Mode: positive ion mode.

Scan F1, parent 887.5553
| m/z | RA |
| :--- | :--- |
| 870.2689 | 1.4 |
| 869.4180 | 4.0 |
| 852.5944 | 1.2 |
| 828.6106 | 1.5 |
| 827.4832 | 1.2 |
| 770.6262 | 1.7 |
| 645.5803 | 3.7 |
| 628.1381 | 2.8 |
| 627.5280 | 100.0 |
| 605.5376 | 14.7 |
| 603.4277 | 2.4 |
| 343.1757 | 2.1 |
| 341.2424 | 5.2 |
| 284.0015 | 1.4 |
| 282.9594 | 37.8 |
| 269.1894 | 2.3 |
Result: Likely formula C45H85O13P ([M+Na]+, ion C45H85NaO13P+). A better scan would help confirm this. Confidence 0.88. Eluted at 3291 s.

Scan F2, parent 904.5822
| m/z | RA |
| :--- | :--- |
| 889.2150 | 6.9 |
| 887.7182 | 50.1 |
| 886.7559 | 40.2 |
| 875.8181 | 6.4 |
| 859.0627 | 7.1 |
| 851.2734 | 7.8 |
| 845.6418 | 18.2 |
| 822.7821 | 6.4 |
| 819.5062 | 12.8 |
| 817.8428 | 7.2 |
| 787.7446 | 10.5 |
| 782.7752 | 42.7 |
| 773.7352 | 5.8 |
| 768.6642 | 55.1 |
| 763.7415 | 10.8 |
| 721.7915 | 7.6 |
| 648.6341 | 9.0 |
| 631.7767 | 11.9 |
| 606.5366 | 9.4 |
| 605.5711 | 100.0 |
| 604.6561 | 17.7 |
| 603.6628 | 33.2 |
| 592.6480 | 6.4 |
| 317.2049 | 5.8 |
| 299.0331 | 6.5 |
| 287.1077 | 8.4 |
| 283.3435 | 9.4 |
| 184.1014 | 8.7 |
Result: Ion formula probably C47H87NO13P+. A better scan would help confirm this. Some main peaks are unassigned, so the spectrum may be mixed. Eluted at 3295 s.

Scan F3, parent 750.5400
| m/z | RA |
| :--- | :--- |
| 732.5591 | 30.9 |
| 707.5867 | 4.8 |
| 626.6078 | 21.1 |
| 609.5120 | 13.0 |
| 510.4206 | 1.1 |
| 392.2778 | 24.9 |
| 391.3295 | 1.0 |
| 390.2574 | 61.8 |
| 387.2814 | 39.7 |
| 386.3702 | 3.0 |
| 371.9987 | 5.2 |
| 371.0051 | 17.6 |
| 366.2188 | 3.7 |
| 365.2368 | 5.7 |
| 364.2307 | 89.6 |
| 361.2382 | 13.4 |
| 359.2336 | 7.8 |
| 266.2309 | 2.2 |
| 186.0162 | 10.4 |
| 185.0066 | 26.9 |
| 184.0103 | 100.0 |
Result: Ion formula probably C43H77NO7P+. Eluted at 3298 s.

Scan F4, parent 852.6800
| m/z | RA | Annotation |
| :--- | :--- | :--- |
| 852.6898 | 10.2 |  |
| 844.2618 | 1.1 |  |
| 835.5972 | 6.0 |  |
| 834.5634 | 3.7 |  |
| 794.6080 | 15.7 |  |
| 793.7086 | 9.3 |  |
| 792.7393 | 2.2 |  |
| 770.6735 | 2.1 |  |
| 768.7788 | 1.7 |  |
| 712.7808 | 1.2 |  |
| 711.6595 | 100.0 | C48H87O3+ |
| 710.6630 | 8.7 |  |
| 709.7177 | 5.1 |  |
| 669.5934 | 1.9 |  |
| 667.5748 | 2.9 |  |
| 653.5855 | 35.7 |  |
| 607.6671 | 1.0 |  |
| 579.6298 | 9.2 |  |
| 577.6281 | 2.8 |  |
| 565.4908 | 1.3 |  |
| 564.4739 | 1.1 |  |
| 553.5313 | 1.0 |  |
| 552.5932 | 1.3 |  |
| 551.5555 | 3.7 |  |
| 184.9116 | 3.4 |  |
| 184.0142 | 55.2 | C7H7NO3P+ |
Result: Ion formula probably C50H95NO7P+. Eluted at 3304 s.

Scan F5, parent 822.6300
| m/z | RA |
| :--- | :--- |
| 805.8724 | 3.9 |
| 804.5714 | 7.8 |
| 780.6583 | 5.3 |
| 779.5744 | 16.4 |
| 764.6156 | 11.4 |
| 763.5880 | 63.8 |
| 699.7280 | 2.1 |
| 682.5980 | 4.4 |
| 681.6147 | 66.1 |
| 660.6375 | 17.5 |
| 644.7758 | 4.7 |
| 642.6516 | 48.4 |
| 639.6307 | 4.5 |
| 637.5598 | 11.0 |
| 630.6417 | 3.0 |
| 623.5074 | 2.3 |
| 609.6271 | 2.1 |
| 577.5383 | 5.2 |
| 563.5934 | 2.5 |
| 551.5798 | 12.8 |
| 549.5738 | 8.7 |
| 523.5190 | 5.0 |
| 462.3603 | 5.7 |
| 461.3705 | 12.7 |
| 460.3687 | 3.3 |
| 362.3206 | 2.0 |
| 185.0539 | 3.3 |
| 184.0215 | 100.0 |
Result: Ion formula probably C48H89NO7P+. A better scan would help confirm this. Eluted at 3306 s.

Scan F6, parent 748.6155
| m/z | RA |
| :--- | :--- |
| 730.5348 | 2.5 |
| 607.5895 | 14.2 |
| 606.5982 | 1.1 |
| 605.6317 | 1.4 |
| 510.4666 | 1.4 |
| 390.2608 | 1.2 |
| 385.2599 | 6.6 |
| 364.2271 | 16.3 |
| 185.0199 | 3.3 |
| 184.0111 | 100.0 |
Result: Ion formula C42H87NO7P+; adduct and structure open. A better scan would help confirm this. Confidence 0.92. Eluted at 3309 s.

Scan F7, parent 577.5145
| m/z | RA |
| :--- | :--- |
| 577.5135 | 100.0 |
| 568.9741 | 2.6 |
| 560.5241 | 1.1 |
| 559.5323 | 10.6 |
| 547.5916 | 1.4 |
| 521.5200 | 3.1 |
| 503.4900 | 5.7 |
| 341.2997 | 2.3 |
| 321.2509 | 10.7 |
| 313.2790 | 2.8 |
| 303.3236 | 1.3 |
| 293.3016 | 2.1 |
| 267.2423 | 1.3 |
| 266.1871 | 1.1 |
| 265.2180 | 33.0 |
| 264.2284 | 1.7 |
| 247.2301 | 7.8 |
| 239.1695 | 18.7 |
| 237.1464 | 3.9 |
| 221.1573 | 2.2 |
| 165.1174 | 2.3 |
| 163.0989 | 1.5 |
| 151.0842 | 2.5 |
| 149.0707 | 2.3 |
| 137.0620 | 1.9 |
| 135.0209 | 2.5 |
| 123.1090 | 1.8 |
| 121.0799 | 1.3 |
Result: Ion formula probably C37H69O4+. A better scan would help confirm this. Eluted at 3319 s.

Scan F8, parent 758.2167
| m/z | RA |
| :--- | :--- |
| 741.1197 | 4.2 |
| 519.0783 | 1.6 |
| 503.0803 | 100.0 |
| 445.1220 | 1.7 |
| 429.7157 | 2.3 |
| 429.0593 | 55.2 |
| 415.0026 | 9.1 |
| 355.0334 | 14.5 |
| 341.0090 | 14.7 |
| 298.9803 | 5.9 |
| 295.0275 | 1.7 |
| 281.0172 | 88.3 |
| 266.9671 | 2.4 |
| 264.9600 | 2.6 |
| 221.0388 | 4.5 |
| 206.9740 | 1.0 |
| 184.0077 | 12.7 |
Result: Reads as siloxane background ion. A better scan would help confirm this. Confidence 0.93. Eluted at 3322 s.

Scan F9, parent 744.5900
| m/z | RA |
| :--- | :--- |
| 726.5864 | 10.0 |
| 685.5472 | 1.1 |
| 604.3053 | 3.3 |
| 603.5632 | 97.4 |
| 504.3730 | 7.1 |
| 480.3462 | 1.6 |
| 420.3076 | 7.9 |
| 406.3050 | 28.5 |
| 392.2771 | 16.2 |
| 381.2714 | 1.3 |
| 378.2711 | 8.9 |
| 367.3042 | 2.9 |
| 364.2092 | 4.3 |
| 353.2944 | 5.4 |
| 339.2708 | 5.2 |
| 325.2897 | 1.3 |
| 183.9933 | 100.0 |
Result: Ion formula probably C42H83NO7P+. A better scan would help confirm this. Eluted at 3323 s.

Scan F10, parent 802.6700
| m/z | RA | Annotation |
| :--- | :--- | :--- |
| 784.7287 | 2.2 |  |
| 760.5378 | 1.4 |  |
| 759.5544 | 6.6 |  |
| 661.6340 | 15.0 |  |
| 660.6038 | 1.7 |  |
| 641.4063 | 3.5 |  |
| 640.6442 | 100.0 | C45H84O+• |
| 617.5787 | 1.9 |  |
| 603.5706 | 7.1 |  |
| 418.4008 | 1.4 |  |
| 185.0060 | 2.8 |  |
| 184.0260 | 22.7 |  |
Result: A weak lead: HexCer 40:0;O3, C46H91NO9, [M+H]+. A better scan would help confirm this. Confidence 0.62. Eluted at 3329 s.

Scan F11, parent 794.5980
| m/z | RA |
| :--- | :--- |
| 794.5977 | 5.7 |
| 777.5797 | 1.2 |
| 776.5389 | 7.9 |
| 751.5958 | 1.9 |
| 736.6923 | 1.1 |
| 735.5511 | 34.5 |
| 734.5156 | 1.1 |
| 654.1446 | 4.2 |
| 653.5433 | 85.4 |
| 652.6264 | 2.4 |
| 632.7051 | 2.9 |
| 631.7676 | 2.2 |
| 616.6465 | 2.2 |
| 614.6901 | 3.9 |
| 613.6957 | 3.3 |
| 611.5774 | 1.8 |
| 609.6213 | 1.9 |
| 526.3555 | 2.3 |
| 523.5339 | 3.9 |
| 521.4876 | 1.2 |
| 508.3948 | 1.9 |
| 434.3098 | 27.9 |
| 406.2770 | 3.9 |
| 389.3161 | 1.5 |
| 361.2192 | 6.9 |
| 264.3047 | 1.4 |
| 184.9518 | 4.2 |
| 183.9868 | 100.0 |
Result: Ion formula probably C46H85NO7P+. Eluted at 3330 s.

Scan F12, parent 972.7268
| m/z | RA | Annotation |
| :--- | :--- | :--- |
| 954.7165 | 1.1 |  |
| 810.6930 | 39.0 | C52H92NO5+ |
| 792.6932 | 5.5 |  |
| 649.3911 | 2.9 |  |
| 648.6343 | 83.5 |  |
| 632.6480 | 10.4 |  |
| 631.4979 | 2.0 |  |
| 630.6340 | 100.0 |  |
| 618.6375 | 8.2 |  |
| 426.3586 | 1.2 |  |
| 384.3541 | 3.4 |  |
| 264.2065 | 4.8 |  |
Result: Ion formula C54H102NO13+; adduct and structure open. Likely class: Sphingolipids. A better scan would help confirm this. Confidence 0.98. Eluted at 3338 s.

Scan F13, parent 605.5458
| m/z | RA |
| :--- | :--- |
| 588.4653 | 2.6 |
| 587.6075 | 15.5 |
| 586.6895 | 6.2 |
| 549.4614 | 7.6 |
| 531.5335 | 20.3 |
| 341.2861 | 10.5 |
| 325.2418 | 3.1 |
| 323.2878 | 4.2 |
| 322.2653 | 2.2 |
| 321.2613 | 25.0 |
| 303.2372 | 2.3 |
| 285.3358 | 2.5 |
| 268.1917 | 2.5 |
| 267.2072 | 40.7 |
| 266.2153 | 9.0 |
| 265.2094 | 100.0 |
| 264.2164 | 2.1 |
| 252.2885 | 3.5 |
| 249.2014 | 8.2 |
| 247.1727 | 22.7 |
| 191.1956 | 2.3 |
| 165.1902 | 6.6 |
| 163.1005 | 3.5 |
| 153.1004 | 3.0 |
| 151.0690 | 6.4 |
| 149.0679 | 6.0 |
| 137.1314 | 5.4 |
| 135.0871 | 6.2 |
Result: Ion formula probably C39H73O4+. A better scan would help confirm this. Eluted at 3342 s.

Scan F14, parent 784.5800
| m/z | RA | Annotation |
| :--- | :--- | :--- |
| 766.6736 | 6.7 |  |
| 741.6315 | 1.7 |  |
| 725.5462 | 52.0 | C42H78O7P+ (loss of C2H5NO) |
| 724.5557 | 19.3 | C42H79NO6P+ (loss of C2H4O2) |
| 723.5150 | 1.7 |  |
| 697.5807 | 1.6 |  |
| 643.6512 | 69.1 |  |
| 642.7273 | 2.0 |  |
| 630.6914 | 1.8 |  |
| 629.5906 | 1.6 |  |
| 622.6730 | 2.1 |  |
| 604.6483 | 3.1 |  |
| 603.6287 | 2.2 |  |
| 601.5569 | 6.5 |  |
| 600.5931 | 3.2 |  |
| 599.5577 | 4.7 | C37H75O5+ |
| 446.4268 | 3.9 |  |
| 422.3773 | 3.0 |  |
| 421.3448 | 4.3 | C30H45O+ |
| 420.3404 | 2.8 |  |
| 418.4146 | 2.1 |  |
| 395.3357 | 2.0 |  |
| 394.3127 | 2.5 |  |
| 393.3102 | 7.2 | C21H46O4P+ |
| 392.3256 | 5.5 | C21H47NO3P+ |
| 390.2768 | 5.5 | C27H36NO+ |
| 185.0235 | 3.7 |  |
| 184.0350 | 100.0 | C4H11NO5P+ |
Result: Probably PC 36:3, C44H82NO8P, as [M+H]+. Confidence 0.75. Eluted at 3352 s.

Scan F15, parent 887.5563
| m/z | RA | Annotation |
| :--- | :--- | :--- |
| 869.6423 | 4.3 |  |
| 851.9791 | 1.5 |  |
| 828.7125 | 1.6 |  |
| 827.8384 | 1.5 |  |
| 645.6165 | 3.7 |  |
| 628.4951 | 1.3 |  |
| 627.5449 | 100.0 |  |
| 606.6935 | 1.5 |  |
| 605.6010 | 16.3 | C44H77+ |
| 603.4406 | 1.9 |  |
| 583.4012 | 1.7 |  |
| 343.2892 | 3.0 |  |
| 341.2833 | 2.9 |  |
| 287.2946 | 1.3 |  |
| 284.0011 | 1.2 |  |
| 282.9771 | 44.0 |  |
| 269.3152 | 2.4 |  |
| 265.0647 | 2.0 |  |
Result: Likely formula C45H85O13P ([M+Na]+, ion C45H85NaO13P+). A better scan would help confirm this. Confidence 0.91. Eluted at 3354 s.

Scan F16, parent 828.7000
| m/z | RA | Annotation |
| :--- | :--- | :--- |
| 811.5908 | 3.0 |  |
| 810.6927 | 29.6 | C52H92NO5+ (loss of H2O) |
| 793.5477 | 1.4 |  |
| 786.6660 | 3.7 |  |
| 785.5599 | 10.0 |  |
| 772.5217 | 1.3 |  |
| 770.5345 | 4.0 |  |
| 769.4534 | 14.8 |  |
| 751.6888 | 1.3 |  |
| 741.6802 | 1.6 |  |
| 730.5812 | 1.4 |  |
| 727.7106 | 1.5 |  |
| 688.6545 | 1.1 |  |
| 687.6134 | 12.7 | C44H81NO4+• |
| 686.6283 | 1.2 |  |
| 685.6544 | 1.8 |  |
| 666.6683 | 35.5 | C43H88NO3+ |
| 648.7440 | 2.8 |  |
| 645.6052 | 1.2 |  |
| 643.6750 | 6.4 |  |
| 629.5674 | 56.5 | C38H77O6+ |
| 628.6235 | 7.0 |  |
| 627.5587 | 3.4 |  |
| 185.9595 | 1.6 |  |
| 184.9948 | 13.1 |  |
| 184.0111 | 100.0 |  |
Result: Ion formula probably C52H94NO6+. Confidence 0.58. Eluted at 3355 s.

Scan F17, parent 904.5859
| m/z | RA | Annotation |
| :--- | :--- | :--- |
| 887.6529 | 40.0 |  |
| 886.7527 | 28.2 |  |
| 885.8623 | 4.5 |  |
| 869.8485 | 6.7 |  |
| 848.5909 | 6.8 | C45H87NO11P+ (loss of C2O2) |
| 845.6962 | 5.6 |  |
| 836.6741 | 4.1 |  |
| 822.5868 | 4.1 |  |
| 819.5604 | 5.8 |  |
| 817.4875 | 14.3 |  |
| 782.7329 | 12.5 |  |
| 773.9823 | 5.1 |  |
| 768.6320 | 100.0 | C45H86NO8+ |
| 662.5967 | 4.5 |  |
| 648.5151 | 6.8 | C39H70NO6+ |
| 646.6219 | 4.4 |  |
| 631.8755 | 4.2 |  |
| 605.6132 | 38.1 |  |
| 604.6691 | 7.1 |  |
| 603.5692 | 32.4 | C40H75O3+ |
| 592.5157 | 3.9 |  |
| 577.4672 | 6.8 |  |
| 486.4650 | 4.5 | C33H60NO+ |
| 309.2883 | 6.9 |  |
| 287.0114 | 7.5 |  |
| 186.0578 | 6.4 |  |
| 185.0374 | 24.9 |  |
| 184.0092 | 66.6 |  |
Result: Ion formula probably C47H87NO13P+. Confidence 0.58. Eluted at 3359 s.

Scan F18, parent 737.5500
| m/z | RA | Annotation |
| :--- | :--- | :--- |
| 721.9613 | 4.0 |  |
| 720.5485 | 25.4 | C42H77N2O5P+• |
| 719.5769 | 29.4 |  |
| 713.6439 | 4.1 |  |
| 704.7188 | 3.9 |  |
| 702.6314 | 43.2 |  |
| 701.5739 | 5.4 |  |
| 681.5154 | 9.8 | C40H74O6P+ (loss of C2H4N2) |
| 664.5707 | 5.0 |  |
| 663.4585 | 10.9 | C38H66NO6P+• |
| 639.7018 | 10.3 |  |
| 614.6827 | 21.4 |  |
| 613.6387 | 83.0 |  |
| 601.6105 | 5.8 |  |
| 592.5559 | 12.4 |  |
| 591.5618 | 100.0 |  |
| 583.5638 | 4.2 |  |
| 552.4428 | 8.0 |  |
| 475.3976 | 9.3 |  |
| 379.3375 | 6.5 |  |
| 378.3587 | 7.1 |  |
| 377.3077 | 3.8 |  |
| 360.3341 | 3.6 |  |
| 263.1857 | 41.5 |  |
| 245.2991 | 3.9 |  |
| 186.0467 | 17.7 |  |
| 185.0441 | 12.9 |  |
| 184.0152 | 43.0 | C7H7NO3P+ |
Result: Probably SM 37:5;O2, C42H77N2O6P, as [M+H]+. A better scan would help confirm this. Confidence 0.72. Eluted at 3366 s.

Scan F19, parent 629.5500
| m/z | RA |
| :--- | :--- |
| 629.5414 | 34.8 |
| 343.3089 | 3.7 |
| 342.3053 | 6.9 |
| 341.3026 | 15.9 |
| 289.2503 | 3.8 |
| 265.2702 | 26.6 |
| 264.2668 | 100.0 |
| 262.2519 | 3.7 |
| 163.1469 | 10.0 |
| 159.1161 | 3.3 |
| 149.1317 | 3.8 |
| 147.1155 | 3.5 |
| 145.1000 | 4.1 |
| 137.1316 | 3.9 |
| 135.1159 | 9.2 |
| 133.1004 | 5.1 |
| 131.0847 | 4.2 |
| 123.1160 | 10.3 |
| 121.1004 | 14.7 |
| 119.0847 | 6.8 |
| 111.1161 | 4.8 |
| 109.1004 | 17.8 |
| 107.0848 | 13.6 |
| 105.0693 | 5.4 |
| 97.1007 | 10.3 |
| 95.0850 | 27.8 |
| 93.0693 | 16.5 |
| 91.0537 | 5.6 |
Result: By mass alone: 163.1469 C12H19+, 135.1159 C10H15+, 133.1004 C10H13+, 123.1160 C9H15+, 121.1004 C9H13+, 119.0847 C9H11+, 109.1004 C8H13+, 107.0848 C8H11+, 105.0693 C8H9+, 97.1007 C7H13+, 95.0850 C7H11+, 93.0693 C7H9+, 91.0537 C7H7+. Eluted at 3366 s.

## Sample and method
Organism: Homo sapiens
Mass spectrometer: LTQ Orbitrap Velos
Preparation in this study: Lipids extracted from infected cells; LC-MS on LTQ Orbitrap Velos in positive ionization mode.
Strain: 2B4
Dose: MOI 5
Time: 0 h post-infection
Treatment: icSARS-CoV infection
Method: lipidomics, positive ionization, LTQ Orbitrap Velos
Material: cells
Study: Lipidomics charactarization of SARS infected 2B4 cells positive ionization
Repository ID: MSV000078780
